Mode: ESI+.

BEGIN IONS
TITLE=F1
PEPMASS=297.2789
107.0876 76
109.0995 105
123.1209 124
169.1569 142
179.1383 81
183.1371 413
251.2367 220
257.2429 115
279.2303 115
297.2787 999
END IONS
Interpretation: Best ion formula, uncertain: C19H37O2+. It comes off at 421 s.

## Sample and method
Organism: Cyanobacteria
Instrument: maXis
Dataset: Cyanobacteria Plate 32 33 34
